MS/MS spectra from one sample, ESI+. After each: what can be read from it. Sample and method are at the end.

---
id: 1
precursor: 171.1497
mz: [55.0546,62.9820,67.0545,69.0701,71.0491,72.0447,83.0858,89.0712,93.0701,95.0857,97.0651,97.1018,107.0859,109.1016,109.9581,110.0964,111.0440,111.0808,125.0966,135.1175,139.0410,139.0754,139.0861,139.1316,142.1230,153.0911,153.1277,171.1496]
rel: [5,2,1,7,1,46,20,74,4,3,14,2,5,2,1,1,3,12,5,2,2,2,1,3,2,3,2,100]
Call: [M+H]+ of C9H18N2O; best candidate, uncertain: 3-Cyclohexyl-1,1-dimethylurea, CN(C)C(=O)NC1CCCCC1. Estimated probability 0.62. Eluted at 12.9 min.
Peaks: 55.0546: C4H7+ (loss of C5H12N2O) | 69.0701: C5H9+ (loss of C4H10N2O) | 72.0447: C3H6NO+ (loss of C6H13N) | 83.0858: C6H11+ (loss of C3H8N2O) | 89.0712: C3H9N2O+ (loss of C6H10) | 93.0701: C7H9+ (loss of C2H10N2O) | 97.0651: C6H9O+ (loss of C3H10N2) | 107.0859: C8H11+ (loss of CH8N2O) | 111.0808: C7H11O+ (loss of C2H8N2) | 125.0966: C8H13O+ (loss of CH6N2) | 171.1496: C9H19N2O+ (precursor)
Chance of each structure for C9H18N2O [M+H]+: 3-Cyclohexyl-1,1-dimethylurea, CN(C)C(=O)NC1CCCCC1, p=0.62 | not listed, p=0.38

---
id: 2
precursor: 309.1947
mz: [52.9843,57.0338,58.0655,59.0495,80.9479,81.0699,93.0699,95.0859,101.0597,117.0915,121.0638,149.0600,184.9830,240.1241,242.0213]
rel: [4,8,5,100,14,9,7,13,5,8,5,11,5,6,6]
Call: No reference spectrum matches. Formula: undetermined. By mass alone: 117.0915 C6H13O2+, 101.0597 C5H9O2+, 95.0859 C7H11+, 93.0699 C7H9+, 81.0699 C6H9+, 59.0495 C3H7O+, 58.0655 C3H8N+, 57.0338 C3H5O+. Eluted at 12.9 min.

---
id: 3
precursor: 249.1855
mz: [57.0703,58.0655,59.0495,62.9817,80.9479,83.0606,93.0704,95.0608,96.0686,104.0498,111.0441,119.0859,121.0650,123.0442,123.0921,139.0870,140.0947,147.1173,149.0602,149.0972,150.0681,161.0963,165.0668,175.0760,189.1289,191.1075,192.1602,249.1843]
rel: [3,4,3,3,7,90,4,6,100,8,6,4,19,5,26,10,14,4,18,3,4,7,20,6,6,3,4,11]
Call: Best ion formula, uncertain: C16H25O2+. This spectrum alone may not be enough to confirm it. Eluted at 12.9 min.

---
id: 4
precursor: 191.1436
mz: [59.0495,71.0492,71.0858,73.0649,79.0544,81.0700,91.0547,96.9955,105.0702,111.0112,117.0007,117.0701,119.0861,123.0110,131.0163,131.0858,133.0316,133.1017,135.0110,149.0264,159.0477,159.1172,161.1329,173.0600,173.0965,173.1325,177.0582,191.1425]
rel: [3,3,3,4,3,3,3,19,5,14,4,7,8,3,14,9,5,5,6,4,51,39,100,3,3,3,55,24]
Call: Best ion formula, uncertain: C13H19O+. Eluted at 12.8 min.

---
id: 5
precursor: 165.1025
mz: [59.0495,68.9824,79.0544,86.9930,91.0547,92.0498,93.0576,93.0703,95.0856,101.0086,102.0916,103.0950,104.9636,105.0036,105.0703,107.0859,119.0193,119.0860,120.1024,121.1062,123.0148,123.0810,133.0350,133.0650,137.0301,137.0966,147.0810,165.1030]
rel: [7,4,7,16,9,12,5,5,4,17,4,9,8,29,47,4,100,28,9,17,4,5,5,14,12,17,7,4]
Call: Ion formula C9H13N2O+; adduct and structure open. A better scan would help confirm this. Eluted at 12.8 min.

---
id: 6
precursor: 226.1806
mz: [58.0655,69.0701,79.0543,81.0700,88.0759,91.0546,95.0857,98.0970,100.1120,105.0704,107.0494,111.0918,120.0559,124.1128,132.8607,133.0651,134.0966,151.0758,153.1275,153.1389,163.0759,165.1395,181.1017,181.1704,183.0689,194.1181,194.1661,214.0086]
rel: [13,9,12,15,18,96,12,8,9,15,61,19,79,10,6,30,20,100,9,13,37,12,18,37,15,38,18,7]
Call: Best ion formula, uncertain: C13H24NO2+. This spectrum alone may not be enough to confirm it. Eluted at 13.0 min.

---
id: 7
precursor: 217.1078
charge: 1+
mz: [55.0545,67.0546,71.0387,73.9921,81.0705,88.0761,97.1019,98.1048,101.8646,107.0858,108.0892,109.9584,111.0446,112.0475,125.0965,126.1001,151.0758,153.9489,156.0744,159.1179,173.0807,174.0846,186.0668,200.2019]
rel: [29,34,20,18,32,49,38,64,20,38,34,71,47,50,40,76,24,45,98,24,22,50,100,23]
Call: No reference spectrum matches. Formula: undetermined. Precursor loses C6H10O5 to 55.0545. By mass alone: 151.0758 C9H11O2+, 125.0965 C8H13O+, 111.0446 C6H7O2+, 107.0858 C8H11+, 97.1019 C7H13+, 88.0761 C4H10NO+, 81.0705 C6H9+, 67.0546 C5H7+, 55.0545 C4H7+. Eluted at 13.0 min.

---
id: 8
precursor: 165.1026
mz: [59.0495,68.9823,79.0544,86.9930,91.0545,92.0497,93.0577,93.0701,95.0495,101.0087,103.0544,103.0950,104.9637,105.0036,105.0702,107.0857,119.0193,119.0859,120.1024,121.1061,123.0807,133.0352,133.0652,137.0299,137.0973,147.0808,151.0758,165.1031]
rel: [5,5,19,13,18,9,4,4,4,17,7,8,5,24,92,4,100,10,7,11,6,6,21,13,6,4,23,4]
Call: Ion formula C9H13N2O+; adduct and structure open. A better scan would help confirm this. Eluted at 12.8 min.

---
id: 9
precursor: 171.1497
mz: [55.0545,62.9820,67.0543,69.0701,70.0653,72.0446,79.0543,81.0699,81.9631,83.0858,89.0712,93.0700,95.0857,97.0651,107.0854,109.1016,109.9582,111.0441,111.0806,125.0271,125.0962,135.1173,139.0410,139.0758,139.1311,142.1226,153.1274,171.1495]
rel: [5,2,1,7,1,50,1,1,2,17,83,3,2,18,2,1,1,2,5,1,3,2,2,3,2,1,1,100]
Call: [M+H]+ of C9H18N2O; best candidate, uncertain: 3-Cyclohexyl-1,1-dimethylurea, CN(C)C(=O)NC1CCCCC1. Estimated probability 0.63. Eluted at 12.9 min.
Peaks: 55.0545: C4H7+ (loss of C5H12N2O) | 69.0701: C5H9+ (loss of C4H10N2O) | 72.0446: C3H6NO+ (loss of C6H13N) | 83.0858: C6H11+ (loss of C3H8N2O) | 89.0712: C3H9N2O+ (loss of C6H10) | 93.0700: C7H9+ (loss of C2H10N2O) | 97.0651: C6H9O+ (loss of C3H10N2) | 111.0806: C7H11O+ (loss of C2H8N2) | 171.1495: C9H19N2O+ (precursor)
Chance of each structure for C9H18N2O [M+H]+: 3-Cyclohexyl-1,1-dimethylurea, CN(C)C(=O)NC1CCCCC1, p=0.63 | not listed, p=0.37

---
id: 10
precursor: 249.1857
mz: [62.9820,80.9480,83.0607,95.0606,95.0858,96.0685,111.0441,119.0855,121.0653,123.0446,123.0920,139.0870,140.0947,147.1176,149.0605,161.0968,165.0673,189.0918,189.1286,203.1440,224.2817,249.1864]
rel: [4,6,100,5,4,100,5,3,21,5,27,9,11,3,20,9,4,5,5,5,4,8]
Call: Best ion formula, uncertain: C16H25O2+. This spectrum alone may not be enough to confirm it. Eluted at 12.9 min.

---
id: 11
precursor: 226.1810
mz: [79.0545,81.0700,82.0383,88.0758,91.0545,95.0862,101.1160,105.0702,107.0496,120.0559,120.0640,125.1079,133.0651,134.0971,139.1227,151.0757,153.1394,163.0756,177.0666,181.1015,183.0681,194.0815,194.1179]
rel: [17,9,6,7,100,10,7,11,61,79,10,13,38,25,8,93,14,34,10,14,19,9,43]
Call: Best ion formula, uncertain: C13H24NO2+. This spectrum alone may not be enough to confirm it. Eluted at 12.8 min.

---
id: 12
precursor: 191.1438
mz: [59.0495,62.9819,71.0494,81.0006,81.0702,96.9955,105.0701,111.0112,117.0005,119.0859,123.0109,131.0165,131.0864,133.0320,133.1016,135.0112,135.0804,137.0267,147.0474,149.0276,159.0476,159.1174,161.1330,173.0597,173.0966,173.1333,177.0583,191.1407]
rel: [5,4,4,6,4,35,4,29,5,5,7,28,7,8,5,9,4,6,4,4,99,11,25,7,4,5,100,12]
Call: Best ion formula, uncertain: C13H19O+. Some main peaks are unassigned, so the spectrum may be mixed. Eluted at 13.0 min.

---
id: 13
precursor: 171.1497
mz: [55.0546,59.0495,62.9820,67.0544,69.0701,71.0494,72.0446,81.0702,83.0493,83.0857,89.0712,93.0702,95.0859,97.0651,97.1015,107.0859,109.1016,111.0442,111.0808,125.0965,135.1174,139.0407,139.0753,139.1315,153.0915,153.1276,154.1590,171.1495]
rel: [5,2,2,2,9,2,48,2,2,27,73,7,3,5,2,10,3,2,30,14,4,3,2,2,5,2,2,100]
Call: [M+H]+ of C9H18N2O; best candidate, uncertain: 3-Cyclohexyl-1,1-dimethylurea, CN(C)C(=O)NC1CCCCC1. Estimated probability 0.60. Eluted at 12.8 min.
Peaks: 55.0546: C4H7+ (loss of C5H12N2O) | 69.0701: C5H9+ (loss of C4H10N2O) | 72.0446: C3H6NO+ (loss of C6H13N) | 83.0857: C6H11+ (loss of C3H8N2O) | 89.0712: C3H9N2O+ (loss of C6H10) | 93.0702: C7H9+ (loss of C2H10N2O) | 97.0651: C6H9O+ (loss of C3H10N2) | 107.0859: C8H11+ (loss of CH8N2O) | 111.0808: C7H11O+ (loss of C2H8N2) | 125.0965: C8H13O+ (loss of CH6N2) | 171.1495: C9H19N2O+ (precursor)
Chance of each structure for C9H18N2O [M+H]+: 3-Cyclohexyl-1,1-dimethylurea, CN(C)C(=O)NC1CCCCC1, p=0.60 | not listed, p=0.40

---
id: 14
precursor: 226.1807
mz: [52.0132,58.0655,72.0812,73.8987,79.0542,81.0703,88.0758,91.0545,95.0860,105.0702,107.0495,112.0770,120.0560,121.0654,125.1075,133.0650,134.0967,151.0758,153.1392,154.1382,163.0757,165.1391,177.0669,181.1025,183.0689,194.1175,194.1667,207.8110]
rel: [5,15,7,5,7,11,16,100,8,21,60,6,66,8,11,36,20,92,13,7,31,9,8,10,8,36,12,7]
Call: Best ion formula, uncertain: C13H24NO2+. This spectrum alone may not be enough to confirm it. Eluted at 12.9 min.

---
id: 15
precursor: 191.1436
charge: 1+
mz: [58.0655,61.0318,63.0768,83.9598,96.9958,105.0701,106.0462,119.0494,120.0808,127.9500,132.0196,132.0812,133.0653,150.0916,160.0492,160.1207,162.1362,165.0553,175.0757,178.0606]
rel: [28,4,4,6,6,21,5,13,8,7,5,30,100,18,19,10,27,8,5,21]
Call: Best ion formula, uncertain: C13H19O+. This spectrum alone may not be enough to confirm it. Some main peaks are unassigned, so the spectrum may be mixed. Eluted at 12.9 min.

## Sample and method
MS platform: Q Exactive
Preparation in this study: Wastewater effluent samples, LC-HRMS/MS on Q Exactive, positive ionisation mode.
Material: wastewater effluent
Method: positive mode LC-MS/MS Q Exactive
Data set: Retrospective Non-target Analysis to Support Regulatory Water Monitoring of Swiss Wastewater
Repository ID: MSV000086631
